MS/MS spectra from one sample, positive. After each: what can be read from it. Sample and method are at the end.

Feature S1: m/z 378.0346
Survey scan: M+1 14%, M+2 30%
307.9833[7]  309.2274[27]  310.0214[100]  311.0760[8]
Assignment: Reads as inorganic or metal-containing ion. A better scan would help confirm this. Estimated probability 0.78. RT 20.5 min. Energy setting: 35.

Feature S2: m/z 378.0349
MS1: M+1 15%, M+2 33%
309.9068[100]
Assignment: Reads as inorganic or metal-containing ion. A better scan would help confirm this. Estimated probability 0.78. RT 20.3 min. Energy setting: 35.

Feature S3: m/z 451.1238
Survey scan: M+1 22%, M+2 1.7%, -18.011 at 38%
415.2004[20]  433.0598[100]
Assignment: Tentative composition C21H23O11+. A better scan would help confirm this. Much of the strong signal is not assigned to this ion. RT 20.2 min. Energy setting: 35.

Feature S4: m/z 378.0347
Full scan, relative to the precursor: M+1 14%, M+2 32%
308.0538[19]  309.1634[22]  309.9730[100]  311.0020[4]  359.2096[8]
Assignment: Reads as inorganic or metal-containing ion. A better scan would help confirm this. Estimated probability 0.78. RT 20.3 min. Energy setting: 35.

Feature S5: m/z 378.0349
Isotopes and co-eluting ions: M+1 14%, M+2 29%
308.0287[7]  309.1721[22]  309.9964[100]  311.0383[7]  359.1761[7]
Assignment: Reads as inorganic or metal-containing ion. A better scan would help confirm this. Estimated probability 0.78. RT 20.2 min. Energy setting: 35.

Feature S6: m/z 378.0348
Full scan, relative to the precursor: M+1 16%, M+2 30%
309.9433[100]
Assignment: Reads as inorganic or metal-containing ion. Estimated probability 0.80. RT 20.4 min. Energy setting: 35.

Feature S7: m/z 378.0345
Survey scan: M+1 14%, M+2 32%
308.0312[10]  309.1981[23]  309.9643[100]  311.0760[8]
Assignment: Reads as inorganic or metal-containing ion. A better scan would help confirm this. Estimated probability 0.78. RT 20.5 min. Energy setting: 35.

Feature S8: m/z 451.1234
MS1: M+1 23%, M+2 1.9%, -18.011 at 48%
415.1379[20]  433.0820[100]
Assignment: Tentative composition C21H23O11+. A better scan would help confirm this. Much of the strong signal is not assigned to this ion. RT 20.1 min. Energy setting: 35.

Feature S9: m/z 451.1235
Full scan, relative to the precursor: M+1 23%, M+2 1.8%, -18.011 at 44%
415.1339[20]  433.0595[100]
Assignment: Tentative composition C21H23O11+. A better scan would help confirm this. Much of the strong signal is not assigned to this ion. RT 20.1 min. Energy setting: 35.

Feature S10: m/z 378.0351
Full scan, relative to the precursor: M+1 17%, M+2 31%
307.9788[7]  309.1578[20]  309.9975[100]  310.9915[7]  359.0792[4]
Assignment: Reads as inorganic or metal-containing ion. A better scan would help confirm this. Estimated probability 0.78. RT 20.2 min. Energy setting: 35.

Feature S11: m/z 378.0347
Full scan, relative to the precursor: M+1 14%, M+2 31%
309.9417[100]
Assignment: Reads as inorganic or metal-containing ion. A better scan would help confirm this. Estimated probability 0.78. RT 20.4 min. Energy setting: 35.

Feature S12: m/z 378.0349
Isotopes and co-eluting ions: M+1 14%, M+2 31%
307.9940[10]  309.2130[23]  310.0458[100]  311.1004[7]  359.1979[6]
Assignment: Reads as inorganic or metal-containing ion. A better scan would help confirm this. Estimated probability 0.78. RT 20.4 min. Energy setting: 35.

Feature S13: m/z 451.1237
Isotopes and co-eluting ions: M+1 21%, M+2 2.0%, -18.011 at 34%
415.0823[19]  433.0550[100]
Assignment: Tentative composition C21H23O11+. A better scan would help confirm this. Much of the strong signal is not assigned to this ion. RT 20.2 min. Energy setting: 35.

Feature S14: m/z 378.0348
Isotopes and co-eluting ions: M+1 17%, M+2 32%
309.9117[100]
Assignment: Reads as inorganic or metal-containing ion. A better scan would help confirm this. Estimated probability 0.78. RT 20.3 min. Energy setting: 35.

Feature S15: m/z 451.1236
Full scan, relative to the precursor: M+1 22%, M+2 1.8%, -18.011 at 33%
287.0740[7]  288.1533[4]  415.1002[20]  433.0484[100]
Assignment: Tentative composition C21H23O11+. A better scan would help confirm this. Much of the strong signal is not assigned to this ion. RT 20.2 min. Energy setting: 35.

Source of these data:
Listed for the study as a whole: Jatropha curcas, blank sample
Mass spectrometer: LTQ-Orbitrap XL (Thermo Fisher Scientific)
This injection: organism: Jatropha curcas; tissue: fruit; dev stage: stage 1 (female flower-buds)
Dataset: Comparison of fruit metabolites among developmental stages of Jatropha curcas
